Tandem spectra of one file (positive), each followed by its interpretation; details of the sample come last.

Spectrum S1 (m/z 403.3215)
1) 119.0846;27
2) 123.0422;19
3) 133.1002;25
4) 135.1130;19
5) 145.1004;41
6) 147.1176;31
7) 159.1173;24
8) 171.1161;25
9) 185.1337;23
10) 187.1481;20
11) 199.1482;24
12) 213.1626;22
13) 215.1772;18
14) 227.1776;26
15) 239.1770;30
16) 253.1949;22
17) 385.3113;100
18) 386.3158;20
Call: Ion formula C26H43O3+; adduct and structure open. Observed at 5.6 min.

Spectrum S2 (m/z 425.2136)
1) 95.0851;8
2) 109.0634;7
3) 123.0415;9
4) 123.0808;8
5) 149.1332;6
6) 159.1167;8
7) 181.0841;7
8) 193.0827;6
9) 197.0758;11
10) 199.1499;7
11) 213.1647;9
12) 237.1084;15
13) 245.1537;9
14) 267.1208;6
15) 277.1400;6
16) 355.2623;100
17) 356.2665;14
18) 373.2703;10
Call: Small ions: 95.0851 C7H11+. Observed at 5.7 min.

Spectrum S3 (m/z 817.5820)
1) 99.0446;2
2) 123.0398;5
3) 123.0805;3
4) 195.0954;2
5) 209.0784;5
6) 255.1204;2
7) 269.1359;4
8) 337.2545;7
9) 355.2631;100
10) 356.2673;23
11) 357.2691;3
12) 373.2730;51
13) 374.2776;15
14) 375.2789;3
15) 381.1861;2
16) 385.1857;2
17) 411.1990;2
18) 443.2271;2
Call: Ion formula C48H81O10+; adduct and structure open. Observed at 5.7 min.

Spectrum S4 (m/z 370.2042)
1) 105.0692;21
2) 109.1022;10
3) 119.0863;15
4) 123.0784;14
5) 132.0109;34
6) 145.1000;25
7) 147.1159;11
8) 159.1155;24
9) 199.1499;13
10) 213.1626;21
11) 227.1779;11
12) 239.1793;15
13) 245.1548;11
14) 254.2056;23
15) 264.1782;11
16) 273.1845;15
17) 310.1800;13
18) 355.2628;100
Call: Ion formula probably C19H32NO4S+. A better scan would help confirm this. Observed at 5.7 min.
Fragment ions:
105.0692 C8H9+
132.0109 C4H6NO2S+
145.1000 C11H13+
147.1159 C11H15+
159.1155 C12H15+
199.1499 C12H23S+ (loss of C7H9NO4)
213.1626 C16H21+ (loss of C3H11NO4S)
227.1779 C17H23+ (loss of C2H9NO4S)
273.1845 C18H25O2+ (loss of CH7NO2S)

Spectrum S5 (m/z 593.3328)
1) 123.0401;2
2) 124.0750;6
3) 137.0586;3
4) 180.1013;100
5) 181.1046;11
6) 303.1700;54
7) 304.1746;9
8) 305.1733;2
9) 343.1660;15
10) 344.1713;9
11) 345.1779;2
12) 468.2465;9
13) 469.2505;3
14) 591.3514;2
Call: Tentatively Urobilinogen, CCC1=C(C)C(Cc2[nH]c(Cc3[nH]c(CC4NC(=O)C(C)=C4CC)c(C)c3CCC(=O)O)c(CCC(=O)O)c2C)NC1=O (C33H44N4O6, [M+H]+). Observed at 5.8 min.
Candidates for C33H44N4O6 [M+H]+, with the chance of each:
Urobilinogen, CCC1=C(C)C(Cc2[nH]c(Cc3[nH]c(CC4NC(=O)C(C)=C4CC)c(C)c3CCC(=O)O)c(CCC(=O)O)c2C)NC1=O 64%
CCC1=C(C)C(Cc2[nH]c(Cc3[nH]c(CC4NC(=O)C(CC)=C4C)c(C)c3CCC(=O)O)c(CCC(=O)O)c2C)NC1=O 6%
none of these 30%
Fragment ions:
124.0750 C7H10NO+
180.1013 C10H14NO2+
343.1660 C22H21N3O+•
468.2465 C26H34N3O5+ (loss of C7H11NO)

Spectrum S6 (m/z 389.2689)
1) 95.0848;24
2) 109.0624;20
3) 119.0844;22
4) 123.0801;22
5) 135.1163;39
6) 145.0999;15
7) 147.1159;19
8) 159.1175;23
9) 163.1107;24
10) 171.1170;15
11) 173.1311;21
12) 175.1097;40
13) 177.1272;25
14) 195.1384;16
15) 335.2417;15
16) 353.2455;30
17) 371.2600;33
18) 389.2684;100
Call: Ion formula C24H37O4+; adduct and structure open. Observed at 5.9 min.

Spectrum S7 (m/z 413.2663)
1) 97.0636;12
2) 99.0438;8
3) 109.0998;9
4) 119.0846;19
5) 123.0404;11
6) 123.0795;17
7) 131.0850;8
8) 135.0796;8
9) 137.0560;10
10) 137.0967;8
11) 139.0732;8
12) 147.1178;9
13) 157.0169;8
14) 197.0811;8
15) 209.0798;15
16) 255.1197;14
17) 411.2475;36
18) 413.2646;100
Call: Ion formula probably C24H38NaO4+. Observed at 6.2 min.
Fragment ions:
97.0636 C6H9O+
99.0438 C5H7O2+
109.0998 C8H13+
119.0846 C9H11+
131.0850 C10H11+
135.0796 C9H11O+
139.0732 C6H12NaO2+
413.2646 C24H38NaO4+ (precursor)

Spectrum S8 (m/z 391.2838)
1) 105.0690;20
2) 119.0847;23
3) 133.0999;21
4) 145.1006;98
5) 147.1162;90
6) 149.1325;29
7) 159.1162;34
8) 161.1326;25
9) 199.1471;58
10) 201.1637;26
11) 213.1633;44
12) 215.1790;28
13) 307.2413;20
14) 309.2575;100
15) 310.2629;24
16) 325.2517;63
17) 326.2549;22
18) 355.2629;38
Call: Tentatively 12-Ketolithocholic acid, CC(CCC(=O)O)C1CCC2C3CCC4CC(O)CCC4(C)C3CC(=O)C12C (C24H38O4, [M+H]+). Observed at 6.2 min.
Candidates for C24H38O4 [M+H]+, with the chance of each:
12-Ketolithocholic acid, CC(CCC(=O)O)C1CCC2C3CCC4CC(O)CCC4(C)C3CC(=O)C12C 52%
7beta-Hydroxy-12-oxo-5beta-cholan-24-oic Acid, CC(CCC(=O)O)C1CCC2C3C(O)CC4CCCCC4(C)C3CC(=O)C12C 4%
none of these 44%
Fragment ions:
105.0690 C8H9+
119.0847 C9H11+
133.0999 C10H13+
145.1006 C11H13+
147.1162 C11H15+
149.1325 C11H17+
159.1162 C12H15+
161.1326 C12H17+
199.1471 C15H19+ (loss of C9H20O4)
201.1637 C15H21+ (loss of C9H18O4)
213.1633 C16H21+ (loss of C8H18O4)
215.1790 C16H23+ (loss of C8H16O4)
307.2413 C23H31+ (loss of CH8O4)
325.2517 C23H33O+ (loss of CH6O3)

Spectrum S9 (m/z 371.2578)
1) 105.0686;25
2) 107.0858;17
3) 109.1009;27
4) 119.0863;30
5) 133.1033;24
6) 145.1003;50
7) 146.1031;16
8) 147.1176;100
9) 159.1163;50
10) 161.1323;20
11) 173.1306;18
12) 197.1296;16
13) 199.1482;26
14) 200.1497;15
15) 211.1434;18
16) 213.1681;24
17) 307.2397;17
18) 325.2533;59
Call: Ion formula C24H35O3+; adduct and structure open. A better scan would help confirm this. Observed at 6.2 min.

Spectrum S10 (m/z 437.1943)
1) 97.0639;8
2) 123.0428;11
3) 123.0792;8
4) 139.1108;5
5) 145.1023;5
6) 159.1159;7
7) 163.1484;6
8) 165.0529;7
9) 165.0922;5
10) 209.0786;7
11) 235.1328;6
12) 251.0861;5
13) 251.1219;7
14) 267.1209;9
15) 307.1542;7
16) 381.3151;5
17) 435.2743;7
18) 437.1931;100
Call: Ion formula probably C24H30NaO6+. A better scan would help confirm this. Observed at 6.3 min.

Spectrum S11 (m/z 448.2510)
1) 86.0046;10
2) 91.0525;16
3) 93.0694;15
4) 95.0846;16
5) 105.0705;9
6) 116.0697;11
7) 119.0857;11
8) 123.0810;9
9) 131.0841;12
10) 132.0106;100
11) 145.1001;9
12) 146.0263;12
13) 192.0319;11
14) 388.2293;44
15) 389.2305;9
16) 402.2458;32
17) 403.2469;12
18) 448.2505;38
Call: Ion formula probably C25H38NO4S+. A better scan would help confirm this. Observed at 6.5 min.
Fragment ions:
86.0046 C3H4NS+
93.0694 C7H9+
95.0846 C7H11+
116.0697 C5H10NO2+
119.0857 C9H11+
131.0841 C10H11+
132.0106 C4H6NO2S+
145.1001 C11H13+
146.0263 C5H8NO2S+
192.0319 C6H10NO4S+
388.2293 C23H34NO2S+ (loss of C2H4O2)
448.2505 C25H38NO4S+ (precursor)

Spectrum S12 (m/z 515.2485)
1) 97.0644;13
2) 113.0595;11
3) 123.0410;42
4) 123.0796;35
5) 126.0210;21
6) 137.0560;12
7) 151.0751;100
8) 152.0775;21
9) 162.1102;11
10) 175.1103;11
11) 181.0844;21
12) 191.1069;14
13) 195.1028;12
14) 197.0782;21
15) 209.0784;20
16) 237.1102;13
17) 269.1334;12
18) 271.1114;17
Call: Small ions: 151.0751 C9H11O2+, 113.0595 C6H9O2+, 97.0644 C6H9O+. Observed at 6.6 min.

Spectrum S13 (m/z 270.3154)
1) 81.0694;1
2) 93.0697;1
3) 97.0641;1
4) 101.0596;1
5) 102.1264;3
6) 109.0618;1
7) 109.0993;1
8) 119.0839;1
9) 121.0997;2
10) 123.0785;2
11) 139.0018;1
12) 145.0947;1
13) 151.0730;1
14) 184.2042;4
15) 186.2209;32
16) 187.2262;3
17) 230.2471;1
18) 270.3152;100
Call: Ion formula C18H40N+; adduct and structure open. A better scan would help confirm this. Observed at 6.7 min.
Fragment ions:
102.1264 C6H16N+ (loss of C12H24)
184.2042 C12H26N+ (loss of C6H14)
186.2209 C12H28N+ (loss of C6H12)
270.3152 C18H40N+ (precursor)

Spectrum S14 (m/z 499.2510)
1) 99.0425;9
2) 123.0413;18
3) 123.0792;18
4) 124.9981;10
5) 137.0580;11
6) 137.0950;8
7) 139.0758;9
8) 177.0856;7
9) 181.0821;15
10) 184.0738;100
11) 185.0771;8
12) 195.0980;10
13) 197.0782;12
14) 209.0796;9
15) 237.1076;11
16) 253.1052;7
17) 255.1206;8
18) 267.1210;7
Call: Small ions: 137.0950 C9H13O+. Observed at 7.0 min.

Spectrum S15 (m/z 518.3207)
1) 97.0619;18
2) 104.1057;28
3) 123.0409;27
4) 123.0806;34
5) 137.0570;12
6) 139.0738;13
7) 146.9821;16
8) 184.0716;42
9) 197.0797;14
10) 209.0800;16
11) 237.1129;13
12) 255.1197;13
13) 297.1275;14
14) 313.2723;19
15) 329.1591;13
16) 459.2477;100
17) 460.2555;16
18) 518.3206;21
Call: Ion formula C24H50NNaO7P+; adduct and structure open. Observed at 7.0 min.
Fragment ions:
97.0619 C4H10NaO+
104.1057 C5H14NO+
139.0738 C8H11O2+
313.2723 C19H37O3+
518.3206 C24H50NNaO7P+ (precursor)

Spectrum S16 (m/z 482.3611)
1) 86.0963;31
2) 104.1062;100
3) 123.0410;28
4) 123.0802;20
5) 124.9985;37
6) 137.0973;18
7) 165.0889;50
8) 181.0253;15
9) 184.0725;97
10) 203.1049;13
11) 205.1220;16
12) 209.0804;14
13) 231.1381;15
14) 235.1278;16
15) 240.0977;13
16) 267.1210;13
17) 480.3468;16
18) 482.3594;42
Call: Likely the lipid LPC O-16:0 (C24H52NO6P, [M+H]+). A better scan would help confirm this. Observed at 7.2 min.
Fragment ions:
86.0963 C5H12N+
104.1062 C5H14NO+
124.9985 C2H6O4P+
181.0253 C5H10O5P+
184.0725 C5H15NO4P+
203.1049 C13H15O2+
205.1220 C13H17O2+
240.0977 C8H19NO5P+
482.3594 C24H53NO6P+ (precursor)

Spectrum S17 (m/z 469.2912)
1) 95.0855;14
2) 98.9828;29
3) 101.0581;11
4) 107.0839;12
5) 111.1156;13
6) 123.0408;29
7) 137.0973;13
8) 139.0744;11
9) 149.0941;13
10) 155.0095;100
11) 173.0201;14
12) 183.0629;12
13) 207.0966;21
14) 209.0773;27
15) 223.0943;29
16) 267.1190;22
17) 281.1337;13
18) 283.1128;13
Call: Ion formula probably C22H46O8P+. A better scan would help confirm this. Observed at 7.3 min.

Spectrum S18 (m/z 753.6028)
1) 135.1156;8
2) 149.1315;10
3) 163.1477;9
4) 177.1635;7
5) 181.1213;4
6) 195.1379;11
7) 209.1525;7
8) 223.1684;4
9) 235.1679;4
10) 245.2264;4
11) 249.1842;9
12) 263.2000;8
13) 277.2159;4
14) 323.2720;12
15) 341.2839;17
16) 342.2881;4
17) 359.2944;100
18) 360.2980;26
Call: Ion formula C48H81O6+; adduct and structure open. Observed at 7.4 min.

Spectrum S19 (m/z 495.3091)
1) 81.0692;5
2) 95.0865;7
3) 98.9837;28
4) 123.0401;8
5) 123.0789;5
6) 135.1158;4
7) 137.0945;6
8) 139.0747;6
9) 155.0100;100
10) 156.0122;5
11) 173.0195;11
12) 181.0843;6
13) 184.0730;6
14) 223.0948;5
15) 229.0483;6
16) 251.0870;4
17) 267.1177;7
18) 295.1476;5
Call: A weak lead: LPG O-18:2, C24H47O8P, [M+H]+. Observed at 7.5 min.
Fragment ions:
81.0692 C6H9+
98.9837 H4O4P+
135.1158 C10H15+
137.0945 C9H13O+
139.0747 C8H11O2+
155.0100 C3H8O5P+
173.0195 C3H10O6P+
223.0948 C12H15O4+

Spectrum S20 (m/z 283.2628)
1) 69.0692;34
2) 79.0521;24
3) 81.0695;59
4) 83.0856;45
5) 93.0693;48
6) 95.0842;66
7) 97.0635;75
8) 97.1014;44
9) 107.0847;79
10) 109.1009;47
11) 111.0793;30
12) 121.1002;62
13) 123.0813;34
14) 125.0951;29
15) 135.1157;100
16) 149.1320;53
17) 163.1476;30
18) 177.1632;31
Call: Likely formula C18H34O2 ([M+H]+, ion C18H35O2+). Observed at 7.6 min.
Fragment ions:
69.0692 C5H9+
81.0695 C6H9+
83.0856 C6H11+
93.0693 C7H9+ (loss of C11H26O2)
95.0842 C7H11+ (loss of C11H24O2)
97.0635 C6H9O+ (loss of C12H26O)
97.1014 C7H13+ (loss of C11H22O2)
107.0847 C8H11+ (loss of C10H24O2)
109.1009 C8H13+ (loss of C10H22O2)
111.0793 C7H11O+ (loss of C11H24O)
125.0951 C8H13O+ (loss of C10H22O)
135.1157 C10H15+ (loss of C8H20O2)
149.1320 C11H17+ (loss of C7H18O2)

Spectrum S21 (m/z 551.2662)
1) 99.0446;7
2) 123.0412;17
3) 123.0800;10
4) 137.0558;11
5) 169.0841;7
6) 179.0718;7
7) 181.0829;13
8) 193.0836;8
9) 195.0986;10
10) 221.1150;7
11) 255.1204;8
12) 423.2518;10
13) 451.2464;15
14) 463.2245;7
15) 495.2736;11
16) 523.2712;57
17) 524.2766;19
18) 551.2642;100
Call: No annotation. Observed at 7.9 min.

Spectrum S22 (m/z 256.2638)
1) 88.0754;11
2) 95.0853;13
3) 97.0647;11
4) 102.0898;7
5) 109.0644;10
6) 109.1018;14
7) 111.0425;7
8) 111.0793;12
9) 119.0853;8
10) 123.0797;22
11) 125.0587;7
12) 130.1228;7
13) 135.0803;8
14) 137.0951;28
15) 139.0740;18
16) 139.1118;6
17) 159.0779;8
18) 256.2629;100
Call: Ion formula probably C16H34NO+. A better scan would help confirm this. Observed at 8.3 min.

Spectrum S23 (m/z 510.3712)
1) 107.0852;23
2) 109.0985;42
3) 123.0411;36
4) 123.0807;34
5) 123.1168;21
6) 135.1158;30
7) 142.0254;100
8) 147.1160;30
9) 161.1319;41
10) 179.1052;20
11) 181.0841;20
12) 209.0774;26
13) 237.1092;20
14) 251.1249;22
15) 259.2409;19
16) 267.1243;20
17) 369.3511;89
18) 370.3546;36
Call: Likely formula C29H52NO4P ([M+H]+, ion C29H53NO4P+). Observed at 8.3 min.

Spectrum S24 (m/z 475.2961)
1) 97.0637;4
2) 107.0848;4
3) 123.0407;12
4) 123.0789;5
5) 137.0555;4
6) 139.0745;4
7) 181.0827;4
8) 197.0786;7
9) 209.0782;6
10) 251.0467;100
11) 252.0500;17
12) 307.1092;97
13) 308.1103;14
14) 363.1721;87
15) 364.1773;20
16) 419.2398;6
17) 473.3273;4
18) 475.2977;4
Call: Likely formula C28H43O4P ([M+H]+, ion C28H44O4P+). Observed at 8.3 min.

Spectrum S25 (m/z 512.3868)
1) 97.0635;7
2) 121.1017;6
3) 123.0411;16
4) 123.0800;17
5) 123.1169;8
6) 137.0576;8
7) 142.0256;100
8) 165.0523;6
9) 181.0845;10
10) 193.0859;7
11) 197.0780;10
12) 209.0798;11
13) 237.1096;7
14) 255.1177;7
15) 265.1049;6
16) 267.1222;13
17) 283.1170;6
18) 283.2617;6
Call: Ion formula probably C29H55NO4P+. Observed at 8.5 min.
Candidates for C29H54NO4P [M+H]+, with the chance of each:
CC(C)CCCC(C)C1CCC2C3CCC4CC(OP(=O)(O)OCCN)CCC4(C)C3CCC12C (in silico) 13%
CC(C)CCCC(C)C1CCC2C3CCC4CC(NCCOP(=O)(O)O)CCC4(C)C3CCC12C (in silico) 3%
none of these 84%
Fragment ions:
97.0635 C6H9O+
123.1169 C9H15+
142.0256 C2H9NO4P+

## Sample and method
Source given for the study: Homo sapiens
Acquired on: maXis
Preparation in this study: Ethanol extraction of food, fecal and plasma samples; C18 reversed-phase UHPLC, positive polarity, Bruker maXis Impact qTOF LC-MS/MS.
Run details: method: C18 RP-UHPLC, positive polarity, Bruker maXis Impact; extract: ethanol
Project: CIAO C18-LC-MS/MS Positive Polarity
Tags: fecal, plasma, food
